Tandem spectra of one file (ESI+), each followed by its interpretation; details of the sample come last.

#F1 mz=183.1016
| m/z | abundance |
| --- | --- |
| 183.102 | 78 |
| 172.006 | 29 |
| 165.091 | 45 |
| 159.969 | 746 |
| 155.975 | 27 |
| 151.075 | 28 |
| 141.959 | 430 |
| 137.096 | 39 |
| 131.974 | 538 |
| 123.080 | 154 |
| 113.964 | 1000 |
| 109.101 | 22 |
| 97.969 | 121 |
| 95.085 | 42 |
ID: Reads as inorganic or metal-containing ion. A better scan would help confirm this. Retention time: 16.8 min.

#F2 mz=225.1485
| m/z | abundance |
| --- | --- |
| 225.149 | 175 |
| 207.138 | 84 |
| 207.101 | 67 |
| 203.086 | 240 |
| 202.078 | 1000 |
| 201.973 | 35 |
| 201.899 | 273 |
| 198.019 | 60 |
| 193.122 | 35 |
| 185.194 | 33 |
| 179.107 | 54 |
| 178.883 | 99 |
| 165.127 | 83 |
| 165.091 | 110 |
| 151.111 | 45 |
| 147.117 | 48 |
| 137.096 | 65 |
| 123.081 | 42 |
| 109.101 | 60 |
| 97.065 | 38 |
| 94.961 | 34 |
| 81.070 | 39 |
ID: Ion C13H21O3+, likely [M+H]+ of C13H20O3; structure open. Some main peaks are unassigned, so the spectrum may be mixed. Retention time: 16.8 min.

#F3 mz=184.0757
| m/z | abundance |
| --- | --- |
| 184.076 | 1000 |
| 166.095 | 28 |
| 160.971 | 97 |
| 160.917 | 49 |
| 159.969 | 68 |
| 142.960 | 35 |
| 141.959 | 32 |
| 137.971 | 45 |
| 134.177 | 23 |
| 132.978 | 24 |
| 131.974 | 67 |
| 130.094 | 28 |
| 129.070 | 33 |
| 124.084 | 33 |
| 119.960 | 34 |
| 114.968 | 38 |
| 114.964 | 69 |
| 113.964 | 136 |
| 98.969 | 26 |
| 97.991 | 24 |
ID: Reads as inorganic or metal-containing ion. Retention time: 16.9 min.

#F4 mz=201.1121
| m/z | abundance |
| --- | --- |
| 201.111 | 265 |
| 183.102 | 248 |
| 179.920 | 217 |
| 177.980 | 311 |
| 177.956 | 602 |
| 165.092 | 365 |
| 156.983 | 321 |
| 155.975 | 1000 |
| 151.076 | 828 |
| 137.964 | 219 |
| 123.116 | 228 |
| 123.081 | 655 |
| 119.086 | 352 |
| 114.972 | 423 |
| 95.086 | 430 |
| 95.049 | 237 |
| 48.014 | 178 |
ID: Ion C10H17O4+, likely [M+H]+ of C10H16O4; structure open. Retention time: 16.8 min.
Peak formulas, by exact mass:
201.111 C10H17O4+ (precursor)
183.102 C10H15O3+ loss of H2O
165.092 C10H13O2+ loss of 2 H2O
151.076 C9H11O2+ loss of CH6O2
123.116 C9H15+ loss of CH2O4
119.086 C9H11+ loss of CH6O4
95.086 C7H11+
95.049 C6H7O+

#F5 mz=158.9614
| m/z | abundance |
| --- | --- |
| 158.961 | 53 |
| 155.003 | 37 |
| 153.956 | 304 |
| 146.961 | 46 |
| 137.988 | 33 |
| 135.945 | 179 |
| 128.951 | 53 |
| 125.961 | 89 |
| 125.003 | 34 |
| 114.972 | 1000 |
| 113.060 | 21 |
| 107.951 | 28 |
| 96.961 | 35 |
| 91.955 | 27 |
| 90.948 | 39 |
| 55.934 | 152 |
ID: Reads as inorganic or metal-containing ion. Retention time: 16.9 min.

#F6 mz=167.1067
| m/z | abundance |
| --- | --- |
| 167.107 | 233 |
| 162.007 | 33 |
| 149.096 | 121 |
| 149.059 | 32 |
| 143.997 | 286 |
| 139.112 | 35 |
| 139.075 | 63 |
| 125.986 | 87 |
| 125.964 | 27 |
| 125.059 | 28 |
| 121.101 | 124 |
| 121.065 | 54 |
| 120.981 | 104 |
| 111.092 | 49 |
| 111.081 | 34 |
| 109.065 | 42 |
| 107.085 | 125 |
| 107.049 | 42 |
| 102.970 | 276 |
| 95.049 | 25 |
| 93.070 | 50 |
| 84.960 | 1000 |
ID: Best ion formula, uncertain: C10H15O2+. Some main peaks are unassigned, so the spectrum may be mixed. Retention time: 16.8 min.

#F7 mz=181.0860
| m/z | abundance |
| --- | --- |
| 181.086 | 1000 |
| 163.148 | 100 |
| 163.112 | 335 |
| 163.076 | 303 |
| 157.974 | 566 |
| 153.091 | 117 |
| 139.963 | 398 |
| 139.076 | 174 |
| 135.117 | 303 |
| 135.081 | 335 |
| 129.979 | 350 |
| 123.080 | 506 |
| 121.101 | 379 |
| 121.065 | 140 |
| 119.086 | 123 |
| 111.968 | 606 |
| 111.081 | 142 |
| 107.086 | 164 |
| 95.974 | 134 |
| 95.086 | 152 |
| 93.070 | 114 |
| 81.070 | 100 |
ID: Ion formula C10H13O3+; adduct and structure open. Retention time: 16.8 min.

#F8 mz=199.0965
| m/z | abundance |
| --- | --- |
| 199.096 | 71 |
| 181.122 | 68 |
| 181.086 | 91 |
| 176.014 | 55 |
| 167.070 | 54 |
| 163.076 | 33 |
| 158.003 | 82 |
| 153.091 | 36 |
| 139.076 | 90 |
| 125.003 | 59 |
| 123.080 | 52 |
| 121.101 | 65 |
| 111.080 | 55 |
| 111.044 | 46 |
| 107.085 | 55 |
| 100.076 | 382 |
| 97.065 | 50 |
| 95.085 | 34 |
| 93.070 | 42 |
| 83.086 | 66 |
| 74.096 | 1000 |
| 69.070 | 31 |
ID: Ion C10H15O4+, likely [M+H]+ of C10H14O4; structure open. Some main peaks are unassigned, so the spectrum may be mixed. Retention time: 16.8 min.

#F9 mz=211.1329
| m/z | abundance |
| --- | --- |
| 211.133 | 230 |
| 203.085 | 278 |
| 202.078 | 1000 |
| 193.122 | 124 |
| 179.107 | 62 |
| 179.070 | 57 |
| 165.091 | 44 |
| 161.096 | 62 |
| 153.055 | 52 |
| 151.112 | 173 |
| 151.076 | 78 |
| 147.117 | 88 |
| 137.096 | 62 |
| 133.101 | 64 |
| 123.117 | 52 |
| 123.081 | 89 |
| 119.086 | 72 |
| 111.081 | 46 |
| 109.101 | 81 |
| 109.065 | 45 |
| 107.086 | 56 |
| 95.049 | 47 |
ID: Ion C12H19O3+, likely [M+H]+ of C12H18O3; structure open. Some main peaks are unassigned, so the spectrum may be mixed. Retention time: 16.8 min.

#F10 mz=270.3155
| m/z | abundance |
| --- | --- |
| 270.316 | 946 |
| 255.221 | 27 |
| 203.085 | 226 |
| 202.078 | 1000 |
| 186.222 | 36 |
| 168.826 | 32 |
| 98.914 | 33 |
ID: Best ion formula, uncertain: C18H40N+. A better scan would help confirm this. Some main peaks are unassigned, so the spectrum may be mixed. Retention time: 16.9 min.

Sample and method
Listed for the study as a whole: Synechococcus, environmental samples
Acquired on: Orbitrap Exploris 480
Study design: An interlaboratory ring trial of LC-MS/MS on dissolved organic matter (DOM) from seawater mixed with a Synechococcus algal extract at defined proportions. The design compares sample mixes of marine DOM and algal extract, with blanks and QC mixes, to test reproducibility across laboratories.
Sample metadata: material: DOM extract with low algal extract (5 ug); method: Pos mode, MS2, Orbitrap Exploris 480, C18
Data set: DOM Interlab Ring Trial LCMS - Lab 26
Tags: LCMS, DOM, Algal, Interlab
